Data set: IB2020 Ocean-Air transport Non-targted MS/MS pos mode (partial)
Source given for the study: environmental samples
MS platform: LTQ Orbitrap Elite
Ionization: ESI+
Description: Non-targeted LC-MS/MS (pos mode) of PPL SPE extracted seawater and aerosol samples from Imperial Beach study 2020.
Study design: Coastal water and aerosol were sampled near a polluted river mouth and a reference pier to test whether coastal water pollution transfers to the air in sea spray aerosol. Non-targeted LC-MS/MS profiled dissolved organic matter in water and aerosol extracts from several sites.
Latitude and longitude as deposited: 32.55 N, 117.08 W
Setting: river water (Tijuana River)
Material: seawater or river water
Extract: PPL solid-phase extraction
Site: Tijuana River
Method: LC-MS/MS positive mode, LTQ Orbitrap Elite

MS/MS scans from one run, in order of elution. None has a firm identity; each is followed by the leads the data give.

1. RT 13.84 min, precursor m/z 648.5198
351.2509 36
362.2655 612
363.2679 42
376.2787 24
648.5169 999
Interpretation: Best ion formula, uncertain: C37H71NNaO6+.
Peaks: m/z 648.5169 C37H71NNaO6+ (precursor); m/z 362.2655 C20H37NNaO3+; m/z 351.2509 C21H35O4+

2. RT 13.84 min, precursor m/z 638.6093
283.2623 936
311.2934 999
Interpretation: The ion is C40H80NO4+. A better scan would help confirm this.
Peaks: m/z 311.2934 C20H39O2+; m/z 283.2623 C18H35O2+

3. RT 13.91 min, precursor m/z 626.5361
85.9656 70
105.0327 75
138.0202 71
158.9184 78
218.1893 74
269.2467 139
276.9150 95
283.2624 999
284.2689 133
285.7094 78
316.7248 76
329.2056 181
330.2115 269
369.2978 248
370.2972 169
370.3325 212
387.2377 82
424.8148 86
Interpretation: Best ion formula, uncertain: C37H72NO6+. Class: Carboxylic acids and derivatives. A better scan would help confirm this.
Peaks: m/z 369.2978 C22H41O4+; m/z 283.2624 C18H35O2+; m/z 269.2467 C17H33O2+; m/z 218.1893 C15H24N+; m/z 105.0327 C7H5O+
